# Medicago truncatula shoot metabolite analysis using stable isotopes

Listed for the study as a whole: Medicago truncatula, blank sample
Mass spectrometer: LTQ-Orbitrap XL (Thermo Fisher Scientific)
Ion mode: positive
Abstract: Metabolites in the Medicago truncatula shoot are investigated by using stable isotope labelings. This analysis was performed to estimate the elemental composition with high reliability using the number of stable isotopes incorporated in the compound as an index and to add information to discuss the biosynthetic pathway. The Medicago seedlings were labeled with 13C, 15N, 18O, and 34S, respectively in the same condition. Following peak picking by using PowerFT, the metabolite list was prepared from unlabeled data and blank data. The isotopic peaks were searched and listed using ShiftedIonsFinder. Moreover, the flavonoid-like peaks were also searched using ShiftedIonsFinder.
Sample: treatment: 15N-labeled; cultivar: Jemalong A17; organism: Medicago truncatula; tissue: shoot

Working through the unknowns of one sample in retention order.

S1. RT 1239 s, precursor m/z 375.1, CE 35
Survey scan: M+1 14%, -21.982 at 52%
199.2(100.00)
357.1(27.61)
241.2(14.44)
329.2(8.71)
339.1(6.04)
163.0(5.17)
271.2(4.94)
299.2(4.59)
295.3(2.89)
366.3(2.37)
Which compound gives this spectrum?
Tentative composition C14H24NaO10+. The call may need more than this one scan.

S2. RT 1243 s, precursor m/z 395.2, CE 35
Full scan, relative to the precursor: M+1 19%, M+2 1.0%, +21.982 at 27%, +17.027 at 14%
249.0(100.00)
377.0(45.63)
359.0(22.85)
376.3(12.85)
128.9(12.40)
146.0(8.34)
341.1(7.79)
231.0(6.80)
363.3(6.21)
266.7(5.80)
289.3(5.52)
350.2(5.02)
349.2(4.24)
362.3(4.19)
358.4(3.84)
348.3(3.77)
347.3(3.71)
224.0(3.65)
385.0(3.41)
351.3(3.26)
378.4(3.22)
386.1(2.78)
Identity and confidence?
Tentative composition C18H27N4O6+. The call may need more than this one scan.

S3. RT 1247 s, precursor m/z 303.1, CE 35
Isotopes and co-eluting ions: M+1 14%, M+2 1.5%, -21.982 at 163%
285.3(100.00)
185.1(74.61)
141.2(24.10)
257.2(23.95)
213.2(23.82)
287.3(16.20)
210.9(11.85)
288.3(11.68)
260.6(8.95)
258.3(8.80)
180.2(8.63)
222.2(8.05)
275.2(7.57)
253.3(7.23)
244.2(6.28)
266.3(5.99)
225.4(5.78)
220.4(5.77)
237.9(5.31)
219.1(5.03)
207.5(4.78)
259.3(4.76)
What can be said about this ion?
Tentative composition C14H23O7+. The call may need more than this one scan.

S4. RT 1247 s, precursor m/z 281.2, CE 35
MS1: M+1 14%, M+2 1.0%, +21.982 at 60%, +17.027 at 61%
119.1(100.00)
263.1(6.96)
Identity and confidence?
Tentative composition C12H25O7+. The call may need more than this one scan.

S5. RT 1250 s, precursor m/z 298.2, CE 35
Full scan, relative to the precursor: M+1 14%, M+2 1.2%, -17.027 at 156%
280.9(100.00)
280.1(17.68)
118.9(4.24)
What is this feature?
Tentative composition C12H28NO7+. The call may need more than this one scan.

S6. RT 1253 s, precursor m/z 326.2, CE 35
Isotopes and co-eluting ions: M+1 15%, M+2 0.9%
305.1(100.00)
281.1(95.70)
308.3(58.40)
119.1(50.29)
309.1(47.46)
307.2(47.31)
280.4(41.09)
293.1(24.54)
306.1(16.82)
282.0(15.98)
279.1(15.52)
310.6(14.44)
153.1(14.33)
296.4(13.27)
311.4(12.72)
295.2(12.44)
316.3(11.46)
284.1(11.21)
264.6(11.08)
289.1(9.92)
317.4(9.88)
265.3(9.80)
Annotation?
Tentative composition C14H32NO7+. The call may need more than this one scan.

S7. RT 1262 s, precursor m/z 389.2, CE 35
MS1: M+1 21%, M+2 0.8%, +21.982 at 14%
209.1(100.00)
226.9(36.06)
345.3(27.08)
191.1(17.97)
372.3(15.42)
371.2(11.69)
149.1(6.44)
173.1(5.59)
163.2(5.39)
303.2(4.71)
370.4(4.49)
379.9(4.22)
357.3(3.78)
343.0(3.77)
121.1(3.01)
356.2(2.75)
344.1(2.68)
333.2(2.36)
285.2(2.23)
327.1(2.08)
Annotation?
Tentative composition C19H33O8+. The call may need more than this one scan. Confidence 0.80.

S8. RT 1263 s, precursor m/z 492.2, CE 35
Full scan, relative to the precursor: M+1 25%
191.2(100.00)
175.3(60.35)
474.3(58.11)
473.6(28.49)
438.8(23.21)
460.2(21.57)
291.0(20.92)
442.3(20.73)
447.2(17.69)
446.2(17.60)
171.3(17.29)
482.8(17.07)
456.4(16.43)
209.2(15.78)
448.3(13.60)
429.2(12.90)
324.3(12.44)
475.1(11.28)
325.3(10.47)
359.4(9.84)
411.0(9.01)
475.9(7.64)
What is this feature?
Tentative composition C22H38NO11+. The call may need more than this one scan.

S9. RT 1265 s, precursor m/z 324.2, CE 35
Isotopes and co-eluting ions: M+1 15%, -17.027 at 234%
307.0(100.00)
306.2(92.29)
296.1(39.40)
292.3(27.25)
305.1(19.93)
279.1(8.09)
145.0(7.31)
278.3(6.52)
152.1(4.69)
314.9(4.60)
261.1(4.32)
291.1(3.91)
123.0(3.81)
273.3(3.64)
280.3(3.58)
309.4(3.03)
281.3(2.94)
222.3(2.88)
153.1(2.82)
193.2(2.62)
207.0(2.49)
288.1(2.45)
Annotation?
Tentative composition C14H30NO7+. The call may need more than this one scan.

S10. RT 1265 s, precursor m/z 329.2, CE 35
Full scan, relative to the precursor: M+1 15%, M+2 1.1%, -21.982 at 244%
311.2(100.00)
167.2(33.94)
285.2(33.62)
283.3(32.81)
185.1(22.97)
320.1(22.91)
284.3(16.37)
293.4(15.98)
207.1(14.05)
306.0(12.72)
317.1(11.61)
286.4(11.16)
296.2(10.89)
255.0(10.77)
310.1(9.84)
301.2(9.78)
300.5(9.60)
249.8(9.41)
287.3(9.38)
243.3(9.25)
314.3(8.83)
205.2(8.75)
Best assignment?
Tentative composition C16H25O7+. The call may need more than this one scan.

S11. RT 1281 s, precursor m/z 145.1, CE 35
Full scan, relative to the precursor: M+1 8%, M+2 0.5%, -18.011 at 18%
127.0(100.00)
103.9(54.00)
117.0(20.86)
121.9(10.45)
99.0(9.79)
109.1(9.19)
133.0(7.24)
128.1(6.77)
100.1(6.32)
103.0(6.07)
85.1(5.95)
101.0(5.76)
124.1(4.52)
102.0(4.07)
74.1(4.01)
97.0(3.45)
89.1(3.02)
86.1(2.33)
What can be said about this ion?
Tentative composition C8H17O2+. The call may need more than this one scan.

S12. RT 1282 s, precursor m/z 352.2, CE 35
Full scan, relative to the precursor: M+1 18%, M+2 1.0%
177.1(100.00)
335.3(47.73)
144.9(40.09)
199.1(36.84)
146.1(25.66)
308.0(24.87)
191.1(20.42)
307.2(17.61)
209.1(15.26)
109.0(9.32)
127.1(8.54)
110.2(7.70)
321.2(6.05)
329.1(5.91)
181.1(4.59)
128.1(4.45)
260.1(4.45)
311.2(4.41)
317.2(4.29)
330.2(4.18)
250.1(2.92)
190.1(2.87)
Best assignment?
Tentative composition C16H34NO7+. The call may need more than this one scan.

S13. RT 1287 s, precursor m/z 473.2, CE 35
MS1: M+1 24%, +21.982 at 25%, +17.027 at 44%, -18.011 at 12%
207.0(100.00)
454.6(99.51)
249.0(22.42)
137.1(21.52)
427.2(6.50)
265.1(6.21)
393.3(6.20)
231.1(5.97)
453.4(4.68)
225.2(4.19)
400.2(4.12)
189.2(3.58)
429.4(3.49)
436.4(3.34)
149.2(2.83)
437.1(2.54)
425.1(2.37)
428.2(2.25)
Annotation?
Tentative composition C22H33O11+. The call may need more than this one scan.

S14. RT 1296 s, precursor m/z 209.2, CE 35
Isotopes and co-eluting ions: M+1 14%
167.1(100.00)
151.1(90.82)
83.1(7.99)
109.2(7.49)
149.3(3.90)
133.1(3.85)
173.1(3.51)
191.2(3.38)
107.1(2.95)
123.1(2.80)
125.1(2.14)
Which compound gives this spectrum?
Tentative composition C13H21O2+. The call may need more than this one scan.

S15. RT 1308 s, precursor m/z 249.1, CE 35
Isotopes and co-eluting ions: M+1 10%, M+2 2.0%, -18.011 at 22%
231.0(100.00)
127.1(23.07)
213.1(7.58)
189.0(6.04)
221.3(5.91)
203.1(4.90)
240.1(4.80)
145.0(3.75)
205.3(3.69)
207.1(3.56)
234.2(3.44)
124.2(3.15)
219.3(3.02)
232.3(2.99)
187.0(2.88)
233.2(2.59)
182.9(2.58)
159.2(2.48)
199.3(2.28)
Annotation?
Tentative composition C9H13O8+. The call may need more than this one scan.
